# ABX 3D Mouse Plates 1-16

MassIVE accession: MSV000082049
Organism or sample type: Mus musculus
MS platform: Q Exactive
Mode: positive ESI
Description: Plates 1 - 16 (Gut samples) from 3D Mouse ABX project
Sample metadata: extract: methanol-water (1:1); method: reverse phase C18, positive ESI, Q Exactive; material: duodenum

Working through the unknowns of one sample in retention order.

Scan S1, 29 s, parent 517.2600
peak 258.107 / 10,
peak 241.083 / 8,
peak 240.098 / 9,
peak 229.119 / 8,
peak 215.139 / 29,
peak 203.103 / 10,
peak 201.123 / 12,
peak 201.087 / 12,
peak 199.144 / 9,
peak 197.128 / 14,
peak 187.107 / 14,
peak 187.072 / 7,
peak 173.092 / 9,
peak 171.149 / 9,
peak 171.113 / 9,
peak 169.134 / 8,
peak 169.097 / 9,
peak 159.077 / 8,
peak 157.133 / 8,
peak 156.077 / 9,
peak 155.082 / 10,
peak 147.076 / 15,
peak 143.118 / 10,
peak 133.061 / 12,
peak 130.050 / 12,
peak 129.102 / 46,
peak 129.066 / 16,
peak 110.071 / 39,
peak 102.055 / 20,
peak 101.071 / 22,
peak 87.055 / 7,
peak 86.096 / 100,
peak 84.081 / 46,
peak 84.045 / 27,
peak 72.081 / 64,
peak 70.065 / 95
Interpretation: Best ion formula, uncertain: C21H37N6O9+. This scan alone may not settle the call. (p = 0.86)

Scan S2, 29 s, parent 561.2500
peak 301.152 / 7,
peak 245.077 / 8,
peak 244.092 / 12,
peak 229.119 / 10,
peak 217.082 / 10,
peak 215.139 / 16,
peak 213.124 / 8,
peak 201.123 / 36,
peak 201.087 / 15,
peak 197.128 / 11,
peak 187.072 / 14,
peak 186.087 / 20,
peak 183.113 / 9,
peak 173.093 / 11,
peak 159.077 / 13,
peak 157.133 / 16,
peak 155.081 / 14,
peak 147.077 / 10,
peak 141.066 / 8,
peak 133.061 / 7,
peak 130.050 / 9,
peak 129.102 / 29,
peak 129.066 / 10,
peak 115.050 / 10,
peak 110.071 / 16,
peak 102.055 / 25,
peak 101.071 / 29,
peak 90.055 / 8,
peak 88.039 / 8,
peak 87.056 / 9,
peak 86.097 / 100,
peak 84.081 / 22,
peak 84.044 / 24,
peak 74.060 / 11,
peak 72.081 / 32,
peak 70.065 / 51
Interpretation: Likely formula C22H36N6O11 ([M+H]+, ion C22H37N6O11+). Likely class: Carboxylic acids and derivatives. This scan alone may not settle the call. (p = 0.91).
Structure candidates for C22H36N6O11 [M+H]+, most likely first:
  CC(NC(=O)C(CCC(N)=O)NC(=O)C(CC(=O)O)NC(=O)C(N)CCC(=O)O)C(=O)NC(C(=O)O)C(C)C (in silico) (0.17)
  none of these (0.83)

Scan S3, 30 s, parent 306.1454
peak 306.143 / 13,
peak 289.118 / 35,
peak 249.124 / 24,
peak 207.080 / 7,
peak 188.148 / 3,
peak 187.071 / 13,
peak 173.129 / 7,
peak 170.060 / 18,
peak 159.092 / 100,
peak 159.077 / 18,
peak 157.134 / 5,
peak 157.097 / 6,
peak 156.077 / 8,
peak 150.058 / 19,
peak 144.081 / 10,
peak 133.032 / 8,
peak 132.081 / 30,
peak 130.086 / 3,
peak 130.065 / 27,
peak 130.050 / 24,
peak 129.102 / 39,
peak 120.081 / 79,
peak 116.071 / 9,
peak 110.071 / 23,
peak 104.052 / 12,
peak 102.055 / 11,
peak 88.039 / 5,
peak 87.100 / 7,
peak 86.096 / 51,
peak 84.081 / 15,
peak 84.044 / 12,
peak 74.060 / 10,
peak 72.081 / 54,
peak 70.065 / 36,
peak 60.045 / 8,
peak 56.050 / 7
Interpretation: Precursor loses NH3 to 289.118. Best ion formula, uncertain: C15H20N3O4+. (p = 0.64)
